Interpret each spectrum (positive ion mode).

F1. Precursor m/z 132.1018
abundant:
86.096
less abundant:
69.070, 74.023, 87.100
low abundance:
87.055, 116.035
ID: [M+H]+ of C6H13NO2; probably Isoleucine, CCC(C)C(N)C(=O)O or a near isomer. Likely class: Carboxylic acids and derivatives. Elutes at 22 s.
Candidates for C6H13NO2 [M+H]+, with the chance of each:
  Isoleucine, CCC(C)C(N)C(=O)O 0.82
  none of these 0.18
Peaks:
  69.070 C5H9+
  74.023 C2H4NO2+
  86.096 C5H12N+

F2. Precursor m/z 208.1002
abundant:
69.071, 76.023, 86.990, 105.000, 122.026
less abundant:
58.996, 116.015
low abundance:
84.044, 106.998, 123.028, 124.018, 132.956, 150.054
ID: Ion C8H18NO3S+, likely [M+H]+ of C8H17NO3S; structure open. Likely class: Carboxylic acids and derivatives. This scan alone may not settle the call. Elutes at 22 s.
Candidates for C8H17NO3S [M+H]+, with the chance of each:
  Felinine, CC(C)(CCO)SCC(N)C(=O)O 0.29
  CCCCC(O)NC(CS)C(=O)O (in silico) 0.05
  S-(4-hydroxy-3-methylbutan-2-yl)-cysteine, CC(CO)C(C)SCC(N)C(=O)O 0.03
  none of these 0.63
Peaks:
  86.990 C3H3OS+
  105.000 C3H5O2S+
  122.026 C3H8NO2S+

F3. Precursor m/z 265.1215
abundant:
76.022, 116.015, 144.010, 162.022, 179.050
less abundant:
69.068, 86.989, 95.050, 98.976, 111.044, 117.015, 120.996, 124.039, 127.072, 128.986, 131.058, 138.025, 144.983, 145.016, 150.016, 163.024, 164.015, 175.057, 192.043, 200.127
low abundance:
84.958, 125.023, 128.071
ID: Tentative composition C10H21N2O4S+. Likely class: Carboxylic acids and derivatives. Elutes at 27 s.
Candidates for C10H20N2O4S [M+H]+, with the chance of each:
  3-methylbutanol-cysteinylglycinezwitterion, CC(C)(CCO)SCC(N)C(=O)NCC(=O)O 0.15
  none of these 0.85
Peaks:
  76.022 C2H6NS+
  86.989 C3H3OS+
  95.050 C6H7O+
  111.044 C6H7O2+
  116.015 C4H6NOS+
  120.996 C3H5O3S+
  124.039 C6H6NO2+
  125.023 C6H5O3+
  128.071 C6H10NO2+
  144.010 C5H6NO2S+
  162.022 C5H8NO3S+
  200.127 C10H18NO3+

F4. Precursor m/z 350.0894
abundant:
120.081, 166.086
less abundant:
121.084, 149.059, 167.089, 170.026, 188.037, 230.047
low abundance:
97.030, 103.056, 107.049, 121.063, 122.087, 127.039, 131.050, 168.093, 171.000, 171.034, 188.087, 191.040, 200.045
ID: Tentative composition C13H20NO8S+. This scan alone may not settle the call. Elutes at 29 s.
Peaks:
  120.081 C8H10N+
  149.059 C9H9O2+
  166.086 C9H12NO2+
  170.026 C7H8NO2S+
  188.037 C7H10NO3S+

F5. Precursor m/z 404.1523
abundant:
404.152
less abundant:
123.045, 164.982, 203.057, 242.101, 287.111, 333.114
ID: Ion C15H27NNaO10+, likely [M+Na]+ of C15H27NO10; structure open. Elutes at 42 s.

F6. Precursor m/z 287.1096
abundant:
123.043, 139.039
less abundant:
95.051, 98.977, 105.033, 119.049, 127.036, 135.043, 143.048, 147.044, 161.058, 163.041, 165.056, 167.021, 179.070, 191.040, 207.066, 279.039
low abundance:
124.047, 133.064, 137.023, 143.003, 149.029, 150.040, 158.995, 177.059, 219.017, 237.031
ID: By mass alone: 105.033 C7H5O+. Elutes at 103 s.

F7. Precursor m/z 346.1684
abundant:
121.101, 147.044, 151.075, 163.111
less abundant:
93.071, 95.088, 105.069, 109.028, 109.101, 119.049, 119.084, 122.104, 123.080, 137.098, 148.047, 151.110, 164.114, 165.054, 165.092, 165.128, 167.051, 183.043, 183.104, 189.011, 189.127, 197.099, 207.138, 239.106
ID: By mass alone: 163.111 C11H15O+, 123.080 C8H11O+, 121.101 C9H13+, 109.101 C8H13+, 109.028 C6H5O2+. Formula candidates: C16H28NO5S+, score 0.38. Elutes at 114 s.

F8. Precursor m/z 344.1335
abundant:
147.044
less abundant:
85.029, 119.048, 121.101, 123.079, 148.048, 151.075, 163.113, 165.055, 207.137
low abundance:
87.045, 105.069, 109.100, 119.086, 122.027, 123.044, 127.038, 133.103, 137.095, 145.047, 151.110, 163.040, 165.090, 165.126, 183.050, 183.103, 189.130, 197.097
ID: [M+NH4]+ of C15H18O8; a weak lead is Coumaroyl Hexoside, O=C(C=Cc1ccc(O)cc1)OC1OC(CO)C(O)C(O)C1O or something close to it. Likely class: Cinnamic acids and derivatives. Elutes at 116 s.
Candidates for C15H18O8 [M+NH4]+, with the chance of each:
  Coumaroyl Hexoside, O=C(C=Cc1ccc(O)cc1)OC1OC(CO)C(O)C(O)C1O 0.52
  O=C(C=Cc1ccccc1O)OC1OC(CO)C(O)C(O)C1O 0.05
  O=C(C=Cc1ccc(O)cc1)OCC1OC(O)C(O)C(O)C1O 0.04
  O=C(O)C=Cc1ccc(OC2OC(CO)C(O)C(O)C2O)cc1 0.04
  none of these 0.35
Peaks:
  85.029 C4H5O2+
  121.101 C9H13+
  147.044 C9H7O2+
  151.075 C9H11O2+
  163.040 C9H7O3+
  165.055 C9H9O3+
  165.090 C10H13O2+
  207.137 C13H19O2+

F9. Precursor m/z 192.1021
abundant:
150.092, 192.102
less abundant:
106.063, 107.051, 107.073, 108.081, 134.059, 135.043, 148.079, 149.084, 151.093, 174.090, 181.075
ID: Tentative composition C11H14NO2+. The call may need more than this one scan. Elutes at 149 s.
Peaks:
  107.073 C7H9N+•
  108.081 C7H10N+
  134.059 C8H8NO+
  149.084 C9H11NO+•
  150.092 C9H12NO+
  174.090 C11H12NO+
  192.102 C11H14NO2+ precursor

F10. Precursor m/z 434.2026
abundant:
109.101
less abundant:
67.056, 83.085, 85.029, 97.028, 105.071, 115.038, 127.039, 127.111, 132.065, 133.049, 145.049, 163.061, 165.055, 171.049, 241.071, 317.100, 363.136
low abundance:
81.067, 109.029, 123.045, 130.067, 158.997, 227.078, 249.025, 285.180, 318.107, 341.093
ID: Ion C19H32NO10+, likely [M+NH4]+ of C19H28O10; structure open. Elutes at 172 s.
Peaks:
  83.085 C6H11+
  85.029 C4H5O2+
  97.028 C5H5O2+
  109.029 C6H5O2+
  109.101 C8H13+
  115.038 C5H7O3+
  123.045 C7H7O2+
  127.039 C6H7O3+
  127.111 C8H15O+
  133.049 C5H9O4+
  145.049 C6H9O4+
  165.055 C9H9O3+
  171.049 C4H11O7+
  241.071 C11H13O6+

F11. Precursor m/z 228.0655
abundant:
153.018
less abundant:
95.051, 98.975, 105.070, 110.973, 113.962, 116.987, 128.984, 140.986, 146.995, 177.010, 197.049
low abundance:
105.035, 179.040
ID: Tentative composition C13H10NO3+. Another ion of the same compound would help confirm this. Some main peaks are unassigned, so the spectrum may be mixed. Elutes at 178 s.

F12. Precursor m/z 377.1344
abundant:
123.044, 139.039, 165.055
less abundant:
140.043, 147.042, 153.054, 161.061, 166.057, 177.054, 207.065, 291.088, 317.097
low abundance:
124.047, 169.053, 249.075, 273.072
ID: By mass alone: 139.039 C7H7O3+, 123.044 C7H7O2+. Elutes at 180 s.

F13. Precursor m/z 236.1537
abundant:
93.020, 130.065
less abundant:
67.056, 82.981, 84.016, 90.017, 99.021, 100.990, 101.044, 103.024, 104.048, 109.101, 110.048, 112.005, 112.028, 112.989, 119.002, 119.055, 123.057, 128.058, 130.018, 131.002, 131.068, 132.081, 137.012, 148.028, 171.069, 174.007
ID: Unassigned. Elutes at 186 s.

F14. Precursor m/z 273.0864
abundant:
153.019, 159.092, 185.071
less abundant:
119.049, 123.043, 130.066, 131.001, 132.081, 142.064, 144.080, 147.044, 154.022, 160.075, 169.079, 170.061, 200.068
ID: By mass alone: 159.092 C10H11N2+, 132.081 C9H10N+. Commonly read as 159.092 (tryptophan immonium), though other structures fit. Elutes at 188 s.

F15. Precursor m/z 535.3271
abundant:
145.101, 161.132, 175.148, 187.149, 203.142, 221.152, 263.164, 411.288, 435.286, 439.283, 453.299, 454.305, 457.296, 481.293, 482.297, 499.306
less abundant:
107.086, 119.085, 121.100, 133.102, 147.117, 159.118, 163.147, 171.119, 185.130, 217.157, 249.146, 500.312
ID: Ion C30H47O8+, likely [M+H]+ of C30H46O8; structure open. Elutes at 262 s.
Candidates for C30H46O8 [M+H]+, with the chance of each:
  CC1(C(=O)O)CC2C3=CCC4C5(C)CC(O)C(O)C(C)(CO)C5CCC4(C)C3(C)CCC2(C(=O)O)CC1O 0.08
  CC1(C)CC(O)C2(C(=O)O)CCC3(CO)C(=CCC4C5(C)CC(O)C(O)C(C)(C(=O)O)C5CCC43C)C2C1 0.03
  CC1CC(O)C2(C(=O)O)CCC3(C)C(=CCC4C(C)(CC(=O)O)C(C(C)(C)C(=O)O)CCC43C)C2C1(C)O (in silico) 0.03
  none of these 0.86
Peaks:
  107.086 C8H11+
  119.085 C9H11+
  145.101 C11H13+
  147.117 C11H15+
  161.132 C12H17+
  175.148 C13H19+
  203.142 C14H19O+
  263.164 C16H23O3+
  411.288 C27H39O3+
  439.283 C28H39O4+
  453.299 C29H41O4+
  481.293 C30H41O5+
  499.306 C30H43O6+
  500.312 C30H44O6+•

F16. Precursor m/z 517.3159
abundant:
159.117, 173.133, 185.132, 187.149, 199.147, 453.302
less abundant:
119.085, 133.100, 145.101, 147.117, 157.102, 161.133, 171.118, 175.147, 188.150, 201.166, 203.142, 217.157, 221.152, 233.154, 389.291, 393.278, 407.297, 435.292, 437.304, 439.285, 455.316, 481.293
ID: Ion C30H45O7+, likely [M+H]+ of C30H44O7; structure open. Elutes at 263 s.
Peaks:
  119.085 C9H11+
  145.101 C11H13+
  147.117 C11H15+
  159.117 C12H15+
  161.133 C12H17+
  173.133 C13H17+
  175.147 C13H19+
  185.132 C14H17+
  187.149 C14H19+
  199.147 C15H19+
  203.142 C14H19O+
  233.154 C15H21O2+
  393.278 C27H37O2+
  437.304 C29H41O3+
  439.285 C28H39O4+
  455.316 C29H43O4+

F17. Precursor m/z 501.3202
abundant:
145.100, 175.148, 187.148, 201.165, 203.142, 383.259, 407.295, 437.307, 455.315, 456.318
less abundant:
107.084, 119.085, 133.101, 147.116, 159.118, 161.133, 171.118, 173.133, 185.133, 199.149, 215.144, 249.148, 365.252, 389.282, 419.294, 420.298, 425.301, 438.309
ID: Tentative composition C30H45O6+. The call may need more than this one scan. Elutes at 327 s.
Peaks:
  119.085 C9H11+
  133.101 C10H13+
  145.100 C11H13+
  147.116 C11H15+
  161.133 C12H17+
  173.133 C13H17+
  175.148 C13H19+
  185.133 C14H17+
  187.148 C14H19+
  199.149 C15H19+
  203.142 C14H19O+
  215.144 C15H19O+
  249.148 C15H21O3+
  383.259 C25H35O3+
  407.295 C28H39O2+
  419.294 C29H39O2+
  455.315 C29H43O4+

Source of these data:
Species: Malus domestica
Mass spectrometer: maXis
This injection: strain: Granny; material: apple cider
